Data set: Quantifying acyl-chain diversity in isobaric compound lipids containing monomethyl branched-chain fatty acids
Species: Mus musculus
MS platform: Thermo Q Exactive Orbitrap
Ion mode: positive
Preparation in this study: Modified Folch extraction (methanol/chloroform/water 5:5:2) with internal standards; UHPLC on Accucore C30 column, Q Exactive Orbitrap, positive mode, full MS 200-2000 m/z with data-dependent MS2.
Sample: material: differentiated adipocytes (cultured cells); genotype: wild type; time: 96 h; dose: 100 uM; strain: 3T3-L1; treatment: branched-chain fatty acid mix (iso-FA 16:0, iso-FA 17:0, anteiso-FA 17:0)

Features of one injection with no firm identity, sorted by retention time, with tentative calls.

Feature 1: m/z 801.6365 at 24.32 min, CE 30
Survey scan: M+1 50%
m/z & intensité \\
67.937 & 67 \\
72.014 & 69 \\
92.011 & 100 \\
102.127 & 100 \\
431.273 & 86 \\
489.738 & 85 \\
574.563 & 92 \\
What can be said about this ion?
Composition C48H90KO6+; not identified further. This ion alone may not settle the call. Much of the strong signal is not assigned to this ion.

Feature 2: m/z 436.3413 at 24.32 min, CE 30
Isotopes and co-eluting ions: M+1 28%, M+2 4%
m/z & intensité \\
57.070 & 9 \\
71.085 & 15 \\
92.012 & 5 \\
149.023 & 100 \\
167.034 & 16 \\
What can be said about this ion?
Ion C26H46NO4+, likely [M+NH4]+ of C26H42O4; structure open.
Candidates for C26H42O4 [M+NH4]+, with the chance of each: Dinonyl phthalate, CCCCCCCCCOC(=O)c1ccccc1C(=O)OCCCCCCCCC (11%) | Octyl decyl phthalate, CCCCCCCCCCOC(=O)c1ccccc1C(=O)OCCCCCCCC (5%) | 1-O-heptyl 2-O-undecyl benzene-1,2-dicarboxylate, CCCCCCCCCCCOC(=O)c1ccccc1C(=O)OCCCCCCC (4%) | bis(2-ethylheptyl) benzene-1,2-dicarboxylate, CCCCCC(CC)COC(=O)c1ccccc1C(=O)OCC(CC)CCCCC (3%) | something else (77%)

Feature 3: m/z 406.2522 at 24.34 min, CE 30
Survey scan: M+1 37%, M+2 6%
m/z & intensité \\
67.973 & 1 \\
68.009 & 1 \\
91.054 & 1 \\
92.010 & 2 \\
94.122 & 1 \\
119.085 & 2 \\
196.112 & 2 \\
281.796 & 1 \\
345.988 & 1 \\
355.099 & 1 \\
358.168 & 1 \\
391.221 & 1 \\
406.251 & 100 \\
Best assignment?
Composition C30H32N+; not identified further. This scan alone may not settle the call.

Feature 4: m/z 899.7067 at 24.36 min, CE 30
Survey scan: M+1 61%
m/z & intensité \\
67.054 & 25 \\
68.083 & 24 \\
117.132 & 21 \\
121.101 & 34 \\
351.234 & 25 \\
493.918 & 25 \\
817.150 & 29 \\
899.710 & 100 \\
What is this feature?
Composition C57H96NaO6+; not identified further. This scan alone may not settle the call.

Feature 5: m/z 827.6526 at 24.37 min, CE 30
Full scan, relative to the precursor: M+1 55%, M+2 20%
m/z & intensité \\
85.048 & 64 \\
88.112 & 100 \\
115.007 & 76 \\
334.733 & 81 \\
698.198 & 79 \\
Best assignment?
Composition C50H92KO6+; not identified further. This ion alone may not settle the call. Much of the strong signal is not assigned to this ion.

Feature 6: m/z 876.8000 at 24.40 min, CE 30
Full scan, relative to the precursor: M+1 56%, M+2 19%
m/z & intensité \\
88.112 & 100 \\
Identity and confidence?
Tentative composition C55H106NO6+.

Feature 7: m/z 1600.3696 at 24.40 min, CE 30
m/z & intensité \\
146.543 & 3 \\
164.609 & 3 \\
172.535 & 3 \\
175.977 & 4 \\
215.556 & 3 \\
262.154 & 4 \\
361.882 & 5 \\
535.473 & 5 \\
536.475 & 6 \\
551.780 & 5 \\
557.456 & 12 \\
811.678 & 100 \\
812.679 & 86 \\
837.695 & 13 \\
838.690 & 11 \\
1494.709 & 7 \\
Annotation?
Composition C100H184NaO12+; not identified further. This ion alone may not settle the call. Much of the strong signal is not assigned to this ion.

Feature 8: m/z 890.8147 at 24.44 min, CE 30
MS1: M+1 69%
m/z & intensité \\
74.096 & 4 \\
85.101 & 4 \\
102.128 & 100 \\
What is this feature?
Tentative composition C56H108NO6+.

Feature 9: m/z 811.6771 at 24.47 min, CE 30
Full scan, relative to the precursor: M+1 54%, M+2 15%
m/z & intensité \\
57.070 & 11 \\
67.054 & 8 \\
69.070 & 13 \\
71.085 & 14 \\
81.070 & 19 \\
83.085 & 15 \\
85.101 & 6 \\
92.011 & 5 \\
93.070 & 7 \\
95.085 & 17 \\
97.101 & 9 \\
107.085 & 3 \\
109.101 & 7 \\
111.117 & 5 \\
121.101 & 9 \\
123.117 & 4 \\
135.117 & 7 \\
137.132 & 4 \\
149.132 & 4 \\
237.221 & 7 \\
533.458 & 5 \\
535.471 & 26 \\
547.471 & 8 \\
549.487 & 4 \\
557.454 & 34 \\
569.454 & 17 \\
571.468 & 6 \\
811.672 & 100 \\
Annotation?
Tentative composition C50H92NaO6+.

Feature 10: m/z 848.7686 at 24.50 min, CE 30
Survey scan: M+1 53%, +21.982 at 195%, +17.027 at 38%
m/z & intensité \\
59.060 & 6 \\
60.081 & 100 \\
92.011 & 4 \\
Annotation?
Tentative composition C53H102NO6+.

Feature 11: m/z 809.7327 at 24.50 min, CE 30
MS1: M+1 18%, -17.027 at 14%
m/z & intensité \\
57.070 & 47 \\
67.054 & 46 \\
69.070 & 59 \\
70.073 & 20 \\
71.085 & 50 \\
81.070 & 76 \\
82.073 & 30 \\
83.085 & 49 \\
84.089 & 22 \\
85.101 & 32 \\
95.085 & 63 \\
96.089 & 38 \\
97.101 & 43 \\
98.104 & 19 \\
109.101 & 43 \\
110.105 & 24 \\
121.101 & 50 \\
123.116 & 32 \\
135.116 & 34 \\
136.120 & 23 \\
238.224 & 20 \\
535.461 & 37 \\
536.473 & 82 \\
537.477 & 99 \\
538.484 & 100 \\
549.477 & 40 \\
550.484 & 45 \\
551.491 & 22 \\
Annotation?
Composition C49H97N2O6+; not identified further. This ion alone may not settle the call.

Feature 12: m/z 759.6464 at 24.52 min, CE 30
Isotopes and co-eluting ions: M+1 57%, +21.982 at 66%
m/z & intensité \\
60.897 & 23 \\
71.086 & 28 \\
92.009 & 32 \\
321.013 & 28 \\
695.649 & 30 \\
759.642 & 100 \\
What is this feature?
Composition C46H88NaO6+; not identified further. This ion alone may not settle the call.

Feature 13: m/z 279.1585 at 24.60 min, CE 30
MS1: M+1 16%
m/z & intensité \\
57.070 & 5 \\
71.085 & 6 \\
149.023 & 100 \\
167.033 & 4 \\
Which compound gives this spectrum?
Main product ions: 149.023 C8H5O3+, 71.085 C5H11+, 57.070 C4H9+. Tentatively MEHP, CCCCC(CC)COC(=O)c1ccccc1C(=O)O (C16H22O4, [M+H]+).
Candidates for C16H22O4 [M+H]+, with the chance of each: MEHP, CCCCC(CC)COC(=O)c1ccccc1C(=O)O (67%) | Octyl hydrogen phthalate, CCCCCCCCOC(=O)c1ccccc1C(=O)O (4%) | something else (29%)

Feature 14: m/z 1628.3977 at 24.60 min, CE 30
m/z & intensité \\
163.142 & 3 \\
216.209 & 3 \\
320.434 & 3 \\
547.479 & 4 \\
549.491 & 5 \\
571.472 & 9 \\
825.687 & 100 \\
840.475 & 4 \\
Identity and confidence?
Composition C102H188NaO12+; not identified further. This ion alone may not settle the call. Much of the strong signal is not assigned to this ion.

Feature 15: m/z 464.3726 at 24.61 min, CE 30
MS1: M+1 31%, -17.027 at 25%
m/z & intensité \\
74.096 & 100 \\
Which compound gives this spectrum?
Tentative composition C28H50NO4+.

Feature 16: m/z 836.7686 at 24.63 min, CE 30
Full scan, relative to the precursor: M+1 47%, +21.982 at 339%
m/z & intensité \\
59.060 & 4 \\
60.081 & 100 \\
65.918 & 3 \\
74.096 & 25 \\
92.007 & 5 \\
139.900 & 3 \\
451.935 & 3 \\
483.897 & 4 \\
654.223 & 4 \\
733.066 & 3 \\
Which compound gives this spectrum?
By mass alone: 74.096 C4H12N+, 60.081 C3H10N+.

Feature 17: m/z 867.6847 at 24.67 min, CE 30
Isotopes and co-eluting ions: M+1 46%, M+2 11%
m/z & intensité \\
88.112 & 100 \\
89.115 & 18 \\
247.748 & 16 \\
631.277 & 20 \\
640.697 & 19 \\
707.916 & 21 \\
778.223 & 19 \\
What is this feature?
Composition C53H96KO6+; not identified further. This ion alone may not settle the call. Much of the strong signal is not assigned to this ion.

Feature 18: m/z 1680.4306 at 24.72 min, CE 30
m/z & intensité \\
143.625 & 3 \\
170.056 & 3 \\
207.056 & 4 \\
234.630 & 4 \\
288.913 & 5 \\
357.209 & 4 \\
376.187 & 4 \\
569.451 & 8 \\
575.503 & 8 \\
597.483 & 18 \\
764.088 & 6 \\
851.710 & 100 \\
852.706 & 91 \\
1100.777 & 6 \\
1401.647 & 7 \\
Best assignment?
Tentative composition C106H192NaO12+. This ion alone may not settle the call. Much of the strong signal is not assigned to this ion.

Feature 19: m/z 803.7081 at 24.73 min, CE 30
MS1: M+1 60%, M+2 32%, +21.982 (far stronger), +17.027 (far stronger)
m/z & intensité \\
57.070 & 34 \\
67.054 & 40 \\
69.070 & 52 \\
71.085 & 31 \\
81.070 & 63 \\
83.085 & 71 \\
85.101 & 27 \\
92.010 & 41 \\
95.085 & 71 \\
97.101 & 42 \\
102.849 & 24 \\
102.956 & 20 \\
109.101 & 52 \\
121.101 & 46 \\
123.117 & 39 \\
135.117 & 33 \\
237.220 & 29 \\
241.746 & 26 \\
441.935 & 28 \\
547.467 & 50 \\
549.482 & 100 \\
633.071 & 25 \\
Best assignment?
Fragments: 95.085 C7H11+, 83.085 C6H11+, 81.070 C6H9+. Composition C51H95O6+; not identified further.
